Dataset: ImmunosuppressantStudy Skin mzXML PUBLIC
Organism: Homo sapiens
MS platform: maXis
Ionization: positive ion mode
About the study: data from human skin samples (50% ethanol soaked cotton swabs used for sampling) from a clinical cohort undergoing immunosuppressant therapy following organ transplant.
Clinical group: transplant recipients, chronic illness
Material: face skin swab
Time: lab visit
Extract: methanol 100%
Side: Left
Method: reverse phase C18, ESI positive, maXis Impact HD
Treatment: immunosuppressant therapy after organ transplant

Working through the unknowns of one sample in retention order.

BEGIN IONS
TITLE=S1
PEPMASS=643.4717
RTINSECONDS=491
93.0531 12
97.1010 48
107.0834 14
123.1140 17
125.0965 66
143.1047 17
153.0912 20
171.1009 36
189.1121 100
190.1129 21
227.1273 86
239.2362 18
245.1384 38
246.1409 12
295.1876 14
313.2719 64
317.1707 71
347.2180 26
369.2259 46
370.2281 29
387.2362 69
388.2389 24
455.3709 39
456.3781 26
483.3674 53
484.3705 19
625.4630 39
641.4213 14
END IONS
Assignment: Losses from the precursor: H2O to 625.4630. Formula candidates: C36H68O7P+ (96% of fragment height). Top candidate: [M+H]+ of C36H67O7P. If C36H68O7P+: peaks explained: 625.4630 C36H66O6P+, 317.1707 C12H30O7P+, 313.2719 C19H37O3+, 239.2362 C16H31O+, 227.1273 C12H19O4+, 189.1121 C9H17O4+, 171.1009 C9H15O3+, 153.0912 C9H13O2+, 125.0965 C8H13O+, 97.1010 C7H13+.

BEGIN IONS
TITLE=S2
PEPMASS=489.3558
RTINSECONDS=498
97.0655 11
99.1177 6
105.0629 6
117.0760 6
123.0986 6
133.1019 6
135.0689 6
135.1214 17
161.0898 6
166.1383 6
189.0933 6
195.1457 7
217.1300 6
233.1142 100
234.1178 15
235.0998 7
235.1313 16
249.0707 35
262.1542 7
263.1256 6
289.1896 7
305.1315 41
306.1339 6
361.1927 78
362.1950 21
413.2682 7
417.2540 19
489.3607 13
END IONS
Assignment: Tentative composition C28H50NaO5+. Some main peaks are unassigned, so the spectrum may be mixed.

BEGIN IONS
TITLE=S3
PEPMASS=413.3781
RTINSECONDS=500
91.0573 26
95.0877 21
105.0706 35 C8H9+
107.0855 43 C8H11+
119.0860 21 C9H11+
121.1021 26 C9H13+
131.0857 23 C10H11+
133.1003 27 C10H13+
135.1192 19
143.0828 13
145.1018 60 C11H13+
147.1169 36 C11H15+
149.1348 19
159.1154 100
161.1340 60
171.1152 14
173.1322 56 C13H17+
175.1528 17
187.1486 24 C14H19+
199.1491 42 C15H19+
201.1598 17
213.1647 32 C16H21+
227.1817 25
255.2108 20 C19H27+ (C10H22O lost)
395.3684 84 C29H47+ (H2O lost)
396.3695 18
411.3542 14
413.3784 26 C29H49O+ precursor
END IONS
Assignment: Ion formula C29H49O+; adduct and structure open. Confidence 0.99.

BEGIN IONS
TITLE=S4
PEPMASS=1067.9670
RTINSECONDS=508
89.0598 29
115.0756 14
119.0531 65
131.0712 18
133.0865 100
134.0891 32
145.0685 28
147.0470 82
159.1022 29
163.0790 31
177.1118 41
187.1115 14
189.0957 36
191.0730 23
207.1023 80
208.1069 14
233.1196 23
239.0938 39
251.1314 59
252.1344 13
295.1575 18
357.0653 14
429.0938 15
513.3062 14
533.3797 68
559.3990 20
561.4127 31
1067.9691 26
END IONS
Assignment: By mass alone: 159.1022 C8H15O3+, 133.0865 C6H13O3+, 131.0712 C6H11O3+, 89.0598 C4H9O2+.

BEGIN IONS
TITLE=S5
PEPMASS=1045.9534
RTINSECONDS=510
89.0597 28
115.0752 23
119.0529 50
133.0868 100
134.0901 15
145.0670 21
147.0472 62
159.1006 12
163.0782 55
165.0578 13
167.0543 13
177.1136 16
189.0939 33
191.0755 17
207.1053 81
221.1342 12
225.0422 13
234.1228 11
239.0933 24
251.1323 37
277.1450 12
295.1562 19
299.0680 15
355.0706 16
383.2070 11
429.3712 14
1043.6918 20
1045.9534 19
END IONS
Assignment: By mass alone: 133.0868 C6H13O3+, 89.0597 C4H9O2+.

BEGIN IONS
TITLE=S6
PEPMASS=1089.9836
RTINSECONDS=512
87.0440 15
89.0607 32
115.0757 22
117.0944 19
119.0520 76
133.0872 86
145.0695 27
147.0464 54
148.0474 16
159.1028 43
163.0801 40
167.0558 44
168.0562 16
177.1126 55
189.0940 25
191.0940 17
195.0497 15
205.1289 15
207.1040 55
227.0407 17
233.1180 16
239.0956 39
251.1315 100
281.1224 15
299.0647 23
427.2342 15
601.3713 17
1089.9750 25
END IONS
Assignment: By mass alone: 115.0757 C6H11O2+, 89.0607 C4H9O2+, 87.0440 C4H7O2+.

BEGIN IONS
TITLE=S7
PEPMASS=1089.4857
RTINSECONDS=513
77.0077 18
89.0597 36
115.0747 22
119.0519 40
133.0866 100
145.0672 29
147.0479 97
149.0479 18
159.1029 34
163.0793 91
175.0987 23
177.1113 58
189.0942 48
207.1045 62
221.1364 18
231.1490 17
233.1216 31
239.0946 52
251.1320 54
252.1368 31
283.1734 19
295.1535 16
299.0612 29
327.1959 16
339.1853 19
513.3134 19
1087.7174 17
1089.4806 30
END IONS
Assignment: By mass alone: 133.0866 C6H13O3+, 89.0597 C4H9O2+.

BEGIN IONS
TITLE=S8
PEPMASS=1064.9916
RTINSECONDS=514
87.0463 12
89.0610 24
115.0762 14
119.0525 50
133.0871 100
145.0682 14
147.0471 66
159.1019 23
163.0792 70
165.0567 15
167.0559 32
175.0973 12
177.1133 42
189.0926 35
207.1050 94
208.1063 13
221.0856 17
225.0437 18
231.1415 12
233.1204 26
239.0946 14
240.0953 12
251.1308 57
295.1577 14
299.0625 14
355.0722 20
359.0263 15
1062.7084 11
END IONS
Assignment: By mass alone: 159.1019 C8H15O3+, 115.0762 C6H11O2+.

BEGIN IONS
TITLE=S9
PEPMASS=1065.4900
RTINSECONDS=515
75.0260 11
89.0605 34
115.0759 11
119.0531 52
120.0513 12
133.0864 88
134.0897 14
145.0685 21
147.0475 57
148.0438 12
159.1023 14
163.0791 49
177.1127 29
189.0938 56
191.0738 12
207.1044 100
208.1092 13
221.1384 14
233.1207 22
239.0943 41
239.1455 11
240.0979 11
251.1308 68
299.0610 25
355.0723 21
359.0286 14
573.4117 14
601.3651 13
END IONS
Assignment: By mass alone: 159.1023 C8H15O3+, 133.0864 C6H13O3+, 115.0759 C6H11O2+, 89.0605 C4H9O2+.

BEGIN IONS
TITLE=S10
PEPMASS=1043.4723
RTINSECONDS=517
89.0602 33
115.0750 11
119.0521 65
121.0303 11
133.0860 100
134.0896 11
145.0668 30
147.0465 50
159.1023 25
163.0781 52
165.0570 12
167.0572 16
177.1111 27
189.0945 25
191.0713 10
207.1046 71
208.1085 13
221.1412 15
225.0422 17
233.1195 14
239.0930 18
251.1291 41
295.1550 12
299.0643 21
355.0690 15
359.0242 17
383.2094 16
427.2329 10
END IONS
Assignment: By mass alone: 159.1023 C8H15O3+, 89.0602 C4H9O2+.

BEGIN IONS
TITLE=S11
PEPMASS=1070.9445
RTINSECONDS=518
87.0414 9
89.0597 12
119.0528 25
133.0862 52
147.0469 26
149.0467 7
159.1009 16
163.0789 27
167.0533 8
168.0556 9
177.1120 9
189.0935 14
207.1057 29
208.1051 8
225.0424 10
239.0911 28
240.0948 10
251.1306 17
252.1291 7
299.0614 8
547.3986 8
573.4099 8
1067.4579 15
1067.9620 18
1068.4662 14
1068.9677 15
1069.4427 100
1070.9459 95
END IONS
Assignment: By mass alone: 89.0597 C4H9O2+.

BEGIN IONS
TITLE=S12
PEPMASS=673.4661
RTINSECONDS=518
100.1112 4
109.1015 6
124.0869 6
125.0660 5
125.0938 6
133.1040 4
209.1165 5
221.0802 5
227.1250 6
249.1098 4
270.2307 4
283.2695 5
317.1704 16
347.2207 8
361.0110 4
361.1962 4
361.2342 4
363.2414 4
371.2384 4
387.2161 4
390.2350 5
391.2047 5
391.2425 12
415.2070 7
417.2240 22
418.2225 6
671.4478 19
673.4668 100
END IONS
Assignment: By mass alone: 109.1015 C8H13+, 100.1112 C6H14N+.

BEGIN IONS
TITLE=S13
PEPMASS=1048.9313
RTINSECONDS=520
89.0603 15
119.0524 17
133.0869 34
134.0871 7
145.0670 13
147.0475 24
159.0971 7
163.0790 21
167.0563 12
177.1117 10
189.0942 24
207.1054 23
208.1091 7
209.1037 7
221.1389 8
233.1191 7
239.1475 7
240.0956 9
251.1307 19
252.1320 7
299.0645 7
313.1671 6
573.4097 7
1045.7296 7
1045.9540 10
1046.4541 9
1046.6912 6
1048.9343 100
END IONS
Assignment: By mass alone: 133.0869 C6H13O3+, 89.0603 C4H9O2+.

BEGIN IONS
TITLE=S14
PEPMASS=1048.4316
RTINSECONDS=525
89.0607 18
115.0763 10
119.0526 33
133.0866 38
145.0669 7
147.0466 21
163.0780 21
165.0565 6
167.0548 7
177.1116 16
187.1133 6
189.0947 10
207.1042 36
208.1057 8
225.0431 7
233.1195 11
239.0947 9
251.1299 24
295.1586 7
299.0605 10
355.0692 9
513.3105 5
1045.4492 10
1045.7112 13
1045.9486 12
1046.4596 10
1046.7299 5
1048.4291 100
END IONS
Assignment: By mass alone: 133.0866 C6H13O3+, 115.0763 C6H11O2+, 89.0607 C4H9O2+.

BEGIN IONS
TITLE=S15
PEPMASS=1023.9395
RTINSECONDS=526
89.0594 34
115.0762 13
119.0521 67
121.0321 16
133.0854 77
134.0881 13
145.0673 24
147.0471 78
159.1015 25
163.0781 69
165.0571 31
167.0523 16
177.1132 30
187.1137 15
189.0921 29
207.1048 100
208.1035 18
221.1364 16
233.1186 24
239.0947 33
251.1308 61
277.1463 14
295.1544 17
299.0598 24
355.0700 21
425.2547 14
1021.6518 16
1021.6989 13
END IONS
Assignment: By mass alone: 115.0762 C6H11O2+, 89.0594 C4H9O2+.

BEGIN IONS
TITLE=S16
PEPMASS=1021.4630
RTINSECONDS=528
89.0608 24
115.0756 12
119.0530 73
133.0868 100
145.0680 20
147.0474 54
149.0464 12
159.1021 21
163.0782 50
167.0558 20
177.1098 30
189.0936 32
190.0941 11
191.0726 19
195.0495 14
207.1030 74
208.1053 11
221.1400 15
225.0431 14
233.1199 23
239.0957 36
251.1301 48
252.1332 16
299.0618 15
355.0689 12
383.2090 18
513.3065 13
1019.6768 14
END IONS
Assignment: By mass alone: 159.1021 C8H15O3+, 133.0868 C6H13O3+.

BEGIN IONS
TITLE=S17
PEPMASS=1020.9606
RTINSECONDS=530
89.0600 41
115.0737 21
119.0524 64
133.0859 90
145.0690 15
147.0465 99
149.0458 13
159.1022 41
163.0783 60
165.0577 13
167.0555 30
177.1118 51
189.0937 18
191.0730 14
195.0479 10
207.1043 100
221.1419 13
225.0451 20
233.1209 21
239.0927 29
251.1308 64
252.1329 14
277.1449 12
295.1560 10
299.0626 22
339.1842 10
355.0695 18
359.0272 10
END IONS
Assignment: By mass alone: 159.1022 C8H15O3+, 89.0600 C4H9O2+.

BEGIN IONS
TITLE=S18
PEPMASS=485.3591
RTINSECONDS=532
98.0342 10
107.0829 8
124.0858 9
161.0970 9 C11H13O+
175.1169 8
201.0890 100 C11H14NaO2+
202.0903 18
280.1077 9
321.3131 9 C20H42NaO+ (C9H8O3 lost)
485.3567 64 C29H50NaO4+ precursor
END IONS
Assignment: Tentative composition C29H50NaO4+. Class: Prenol lipids. Confidence 0.54.

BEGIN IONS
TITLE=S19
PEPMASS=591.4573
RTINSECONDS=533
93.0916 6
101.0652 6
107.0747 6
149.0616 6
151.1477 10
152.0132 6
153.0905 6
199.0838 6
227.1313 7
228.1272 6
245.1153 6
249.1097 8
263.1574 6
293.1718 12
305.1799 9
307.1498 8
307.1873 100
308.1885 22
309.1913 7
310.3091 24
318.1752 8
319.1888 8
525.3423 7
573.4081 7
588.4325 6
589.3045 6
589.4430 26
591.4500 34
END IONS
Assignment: By mass alone: 151.1477 C11H19+.
